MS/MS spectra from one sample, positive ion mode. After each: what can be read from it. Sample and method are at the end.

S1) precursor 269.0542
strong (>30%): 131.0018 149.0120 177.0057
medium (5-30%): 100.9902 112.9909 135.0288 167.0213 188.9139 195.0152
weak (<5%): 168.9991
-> Likely metal adduct ion. Elutes at 12 s.

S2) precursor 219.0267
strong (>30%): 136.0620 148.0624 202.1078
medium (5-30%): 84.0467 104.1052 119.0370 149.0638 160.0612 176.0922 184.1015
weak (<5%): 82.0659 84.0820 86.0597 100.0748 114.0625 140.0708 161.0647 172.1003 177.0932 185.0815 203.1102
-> Ion formula probably C9H8NaO5+. Another ion of the same compound would help confirm this. Some main peaks are unassigned, so the spectrum may be mixed. Elutes at 15 s.

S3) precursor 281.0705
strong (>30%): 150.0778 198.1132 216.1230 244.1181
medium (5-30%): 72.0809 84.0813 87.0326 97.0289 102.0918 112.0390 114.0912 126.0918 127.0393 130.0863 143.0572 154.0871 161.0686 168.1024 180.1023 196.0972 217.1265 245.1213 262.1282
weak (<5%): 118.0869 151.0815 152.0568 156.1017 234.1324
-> Fragments with one fitting formula: 154.0871 C8H12NO2+, 127.0393 C6H7O3+, 126.0918 C7H12NO+, 112.0390 C5H6NO2+, 97.0289 C5H5O2+, 84.0813 C5H10N+, 72.0809 C4H10N+. Elutes at 20 s.

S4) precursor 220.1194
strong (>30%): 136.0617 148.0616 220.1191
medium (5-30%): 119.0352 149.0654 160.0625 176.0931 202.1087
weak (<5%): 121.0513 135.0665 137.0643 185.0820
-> Likely Zeatin, CC(=CCNc1nc[nH]c2ncnc1-2)CO (C10H13N5O, [M+H]+). Class: Imidazopyrimidines. Elutes at 23 s.
Chance of each structure for C10H13N5O [M+H]+: Zeatin, CC(=CCNc1nc[nH]c2ncnc1-2)CO 87%; something else 13%
Assigned peaks: 119.0352 C5H3N4+ from *c1nc[nH]c2ncnc1-2; 136.0617 C5H6N5+ protonated adenine; 148.0616 C6H6N5+ from *CNc1nc[nH]c2ncnc1-2; 160.0625 C7H6N5+ loss of C3H8O; 176.0931 C8H10N5+ loss of C2H4O; 202.1087 C10H12N5+ loss of H2O; 220.1191 C10H14N5O+ precursor

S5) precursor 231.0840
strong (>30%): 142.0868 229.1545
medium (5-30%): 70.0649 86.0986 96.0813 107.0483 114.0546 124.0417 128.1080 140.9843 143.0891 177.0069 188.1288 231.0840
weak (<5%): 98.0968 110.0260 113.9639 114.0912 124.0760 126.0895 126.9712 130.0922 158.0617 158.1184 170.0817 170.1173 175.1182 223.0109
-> Fragments with one fitting formula: 96.0813 C6H10N+, 70.0649 C4H8N+. Elutes at 26 s.

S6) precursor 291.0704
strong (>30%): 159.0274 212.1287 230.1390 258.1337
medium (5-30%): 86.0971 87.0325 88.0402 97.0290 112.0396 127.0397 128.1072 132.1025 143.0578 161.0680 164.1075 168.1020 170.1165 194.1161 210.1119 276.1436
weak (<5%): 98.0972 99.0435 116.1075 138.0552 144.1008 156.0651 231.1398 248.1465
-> The ion is C10H12N4NaO5+. Some main peaks are unassigned, so the spectrum may be mixed. Elutes at 30 s.

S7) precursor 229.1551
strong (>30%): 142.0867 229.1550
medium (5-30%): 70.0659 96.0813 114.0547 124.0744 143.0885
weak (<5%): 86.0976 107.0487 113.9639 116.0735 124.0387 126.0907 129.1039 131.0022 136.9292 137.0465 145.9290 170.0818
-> Tentatively Tmap, CC(C(=O)N1CCCC1C(=O)[O-])[N+](C)(C)C (C11H21N2O3, [M]+). Elutes at 32 s.
Chance of each structure: Tmap, CC(C(=O)N1CCCC1C(=O)[O-])[N+](C)(C)C as [M]+ 66%; C[N+](C)(C)CCC(=O)N1CCCC1C(=O)O as [M]+ (in silico) 3%; something else 31%
Assigned peaks: 70.0659 C4H8N+ loss of C7H13NO3; 96.0813 C6H10N+ loss of C5H11NO3; 107.0487 C7H7O+ loss of C4H14N2O2; 114.0547 C5H8NO2+ loss of C6H13NO; 142.0867 C7H12NO2+ loss of C4H9NO; 229.1550 C11H21N2O3+ precursor

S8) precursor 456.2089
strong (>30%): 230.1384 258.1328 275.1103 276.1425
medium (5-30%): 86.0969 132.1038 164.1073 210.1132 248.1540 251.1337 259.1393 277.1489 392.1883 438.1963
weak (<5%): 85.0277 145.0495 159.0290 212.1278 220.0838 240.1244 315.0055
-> The ion is C18H34NO12+. This scan alone may not settle the call. Elutes at 33 s.

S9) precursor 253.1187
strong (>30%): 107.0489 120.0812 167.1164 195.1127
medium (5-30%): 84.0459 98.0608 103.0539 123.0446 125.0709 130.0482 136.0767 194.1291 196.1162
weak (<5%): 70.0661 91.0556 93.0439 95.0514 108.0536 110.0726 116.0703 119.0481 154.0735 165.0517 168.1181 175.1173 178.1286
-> Ion formula probably C12H17N2O4+. Elutes at 37 s.
Chance of each structure for C12H16N2O4 [M+H]+: CC(N)C(=O)NC(Cc1ccc(O)cc1)C(=O)O 11%; something else 89%
Assigned peaks: 70.0661 C4H8N+ loss of C8H9NO4; 98.0608 C5H8NO+ loss of C7H9NO3; 103.0539 C8H7+ loss of C4H10N2O4; 107.0489 C7H7O+ loss of C5H10N2O3; 120.0812 C8H10N+ loss of C4H7NO4; 123.0446 C7H7O2+ loss of C5H10N2O2; 125.0709 C6H9N2O+ loss of C6H8O3; 136.0767 C8H10NO+ loss of C4H7NO3; 195.1127 C10H15N2O2+ loss of C2H2O2

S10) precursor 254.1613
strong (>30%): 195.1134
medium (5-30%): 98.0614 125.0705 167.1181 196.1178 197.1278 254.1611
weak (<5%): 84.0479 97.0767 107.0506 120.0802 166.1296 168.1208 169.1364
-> Tentatively Verpacamide A, NC(N)=NCCCC1NC(=O)C2CCCN2C1=O or a related isomer (C11H19N5O2, [M+H]+). Elutes at 43 s.
Chance of each structure for C11H19N5O2 [M+H]+: Verpacamide A, NC(N)=NCCCC1NC(=O)C2CCCN2C1=O 67%; something else 33%
Assigned peaks: 125.0705 C6H9N2O+ loss of C5H11N3O; 167.1181 C9H15N2O+ loss of C2H5N3O; 195.1134 C10H15N2O2+ loss of CH5N3; 254.1611 C11H20N5O2+ precursor

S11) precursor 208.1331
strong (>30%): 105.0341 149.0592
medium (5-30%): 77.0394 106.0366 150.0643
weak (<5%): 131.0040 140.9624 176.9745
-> Tentatively Benzoylcholine, C[N+](C)(C)CCOC(=O)c1ccccc1 (C12H18NO2, [M]+). Class: Benzene and substituted derivatives. Elutes at 163 s.
Chance of each structure for C12H18NO2 [M]+: Benzoylcholine, C[N+](C)(C)CCOC(=O)c1ccccc1 67%; something else 33%
Assigned peaks: 77.0394 C6H5+ loss of C6H13NO2; 105.0341 C7H5O+ loss of C5H13NO; 149.0592 C9H9O2+ loss of C3H9N

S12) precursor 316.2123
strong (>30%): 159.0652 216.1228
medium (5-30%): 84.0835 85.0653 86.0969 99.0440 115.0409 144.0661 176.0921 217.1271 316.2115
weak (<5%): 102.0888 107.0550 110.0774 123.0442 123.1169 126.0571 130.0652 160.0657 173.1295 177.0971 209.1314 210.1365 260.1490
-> Tentatively COC(=O)CCC(=O)OCCN1C(C)(C)CC(O)CC1(C)C (C16H29NO5, [M+H]+). Elutes at 184 s.
Chance of each structure for C16H29NO5 [M+H]+: COC(=O)CCC(=O)OCCN1C(C)(C)CC(O)CC1(C)C 64%; C=C(CC(=O)OC)OOCCN1C(C)(C)CC(O)CC1(C)C 6%; COC(=O)CCC(=O)OCCN1C(C)(C)CCC(O)C1(C)C 3%; something else 27%
Assigned peaks: 85.0653 C5H9O+; 86.0969 C5H12N+; 99.0440 C5H7O2+; 123.1169 C9H15+ loss of C7H15NO5; 144.0661 C6H10NO3+ loss of C10H20O2; 159.0652 C7H11O4+ loss of C9H19NO; 176.0921 C7H14NO4+ loss of C9H16O; 216.1228 C10H18NO4+ loss of C6H12O; 316.2115 C16H30NO5+ precursor

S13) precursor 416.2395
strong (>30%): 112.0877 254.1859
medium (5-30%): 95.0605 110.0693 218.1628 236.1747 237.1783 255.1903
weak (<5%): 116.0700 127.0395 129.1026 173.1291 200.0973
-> Ion C19H34N3O7+, likely [M+H]+ of C19H33N3O7; structure open. Elutes at 185 s.
Assigned peaks: 95.0605 C5H7N2+; 112.0877 C5H10N3+; 116.0700 C5H10NO2+; 127.0395 C6H7O3+; 129.1026 C6H13N2O+; 254.1859 C13H24N3O2+ loss of C6H10O5

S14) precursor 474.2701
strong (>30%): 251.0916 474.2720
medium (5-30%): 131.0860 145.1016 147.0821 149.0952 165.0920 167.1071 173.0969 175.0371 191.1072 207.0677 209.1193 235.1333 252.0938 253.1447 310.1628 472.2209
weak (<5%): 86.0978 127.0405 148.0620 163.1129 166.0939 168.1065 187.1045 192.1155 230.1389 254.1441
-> Fragments with one fitting formula: 167.1071 C10H15O2+, 145.1016 C11H13+, 131.0860 C10H11+. Elutes at 189 s.

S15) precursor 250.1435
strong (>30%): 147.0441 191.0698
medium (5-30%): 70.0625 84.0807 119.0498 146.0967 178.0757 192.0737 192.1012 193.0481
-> Tentatively 4-Coumaroylcholine, C[N+](C)(C)CCOC(=O)C=Cc1ccc(O)cc1 (C14H20NO3, [M]+). Class: Cinnamic acids and derivatives. Elutes at 190 s.
Chance of each structure for C14H20NO3 [M]+: 4-Coumaroylcholine, C[N+](C)(C)CCOC(=O)C=Cc1ccc(O)cc1 60%; something else 40%
Assigned peaks: 84.0807 C5H10N+ loss of C9H10O3; 119.0498 C8H7O+ loss of C6H13NO2; 146.0967 C10H12N+ loss of C4H8O3; 147.0441 C9H7O2+ loss of C5H13NO; 191.0698 C11H11O3+ loss of C3H9N

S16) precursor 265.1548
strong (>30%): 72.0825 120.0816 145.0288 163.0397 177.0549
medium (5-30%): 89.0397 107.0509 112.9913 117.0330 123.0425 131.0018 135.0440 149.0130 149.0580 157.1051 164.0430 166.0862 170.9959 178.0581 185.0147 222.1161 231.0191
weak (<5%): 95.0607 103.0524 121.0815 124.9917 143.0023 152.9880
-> Ion C14H21N2O3+, likely [M+H]+ of C14H20N2O3; structure open. Elutes at 193 s.
Chance of each structure for C14H20N2O3 [M+H]+: Feruloylputrescine, COc1cc(C=CC(=O)NCCCCN)ccc1O 7%; COc1ccc(C=CC(=O)NCCCCN)cc1O 5%; something else 88%
Assigned peaks: 89.0397 C7H5+ loss of C7H16N2O3; 95.0607 C5H7N2+ loss of C9H14O3; 117.0330 C8H5O+ loss of C6H16N2O2; 120.0816 C8H10N+ loss of C6H11NO3; 135.0440 C8H7O2+ loss of C6H14N2O; 145.0288 C9H5O2+ loss of C5H16N2O; 163.0397 C9H7O3+ loss of C5H14N2; 166.0862 C9H12NO2+ loss of C5H9NO; 177.0549 C10H9O3+ loss of C4H12N2

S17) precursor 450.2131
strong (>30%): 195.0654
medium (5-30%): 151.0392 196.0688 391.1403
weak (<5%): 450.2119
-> Ion C23H32NO8+, likely [M]+ of C23H32NO8; structure open. Elutes at 196 s.
Chance of each structure for C23H32NO8 [M]+: COc1cc(C(O)C(CO)Oc2ccc(C(=O)OCC[N+](C)(C)C)cc2OC)ccc1O (in silico) 20%; something else 80%
Assigned peaks: 151.0392 C8H7O3+; 195.0654 C10H11O4+; 391.1403 C20H23O8+ loss of C3H9N; 450.2119 C23H32NO8+ precursor

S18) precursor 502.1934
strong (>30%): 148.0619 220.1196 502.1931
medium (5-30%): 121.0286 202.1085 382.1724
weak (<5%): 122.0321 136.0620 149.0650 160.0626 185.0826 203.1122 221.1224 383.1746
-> Ion formula probably C23H28N5O8+. Elutes at 198 s.
Assigned peaks: 121.0286 C7H5O2+; 136.0620 C5H6N5+; 148.0619 C6H6N5+; 220.1196 C10H14N5O+; 382.1724 C16H24N5O6+ loss of C7H4O2; 502.1931 C23H28N5O8+ precursor

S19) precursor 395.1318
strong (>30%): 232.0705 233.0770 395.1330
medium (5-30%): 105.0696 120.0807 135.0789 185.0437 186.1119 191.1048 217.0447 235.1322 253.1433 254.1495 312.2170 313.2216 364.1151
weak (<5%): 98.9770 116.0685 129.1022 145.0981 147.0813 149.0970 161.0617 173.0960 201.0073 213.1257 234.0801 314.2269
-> Tentatively Syringin, COc1cc(C=CCO)cc(OC)c1OC1OC(CO)C(O)C(O)C1O or a related isomer (C17H24O9, [M+Na]+). Elutes at 199 s.
Chance of each structure for C17H24O9 [M+Na]+: Syringin, COc1cc(C=CCO)cc(OC)c1OC1OC(CO)C(O)C(O)C1O 26%; COc1ccc(C=CCO)c(OC)c1OC1OC(CO)C(O)C(O)C1O 12%; COc1cc(C=CCO)cc(CO)c1OC1OC(CO)C(O)C(O)C1O 6%; COc1cc(C=CCO)c(OC)c(OC2OC(CO)C(O)C(O)C2O)c1 4%; something else 52%
Assigned peaks: 105.0696 C8H9+; 135.0789 C7H12NaO+; 149.0970 C10H13O+; 191.1048 C10H16NaO2+; 232.0705 C11H13NaO4+•; 253.1433 C14H21O4+ loss of C3H3NaO5; 395.1330 C17H24NaO9+ precursor

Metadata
Source given for the study: food metagenome
MS platform: maXis
Preparation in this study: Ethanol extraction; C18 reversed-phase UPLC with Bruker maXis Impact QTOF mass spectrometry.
Method: C18 RP-UPLC, Bruker maXis Impact QTOF
Material: food
Extract: ethanol
Project: ONR - Human Diet - QTOF
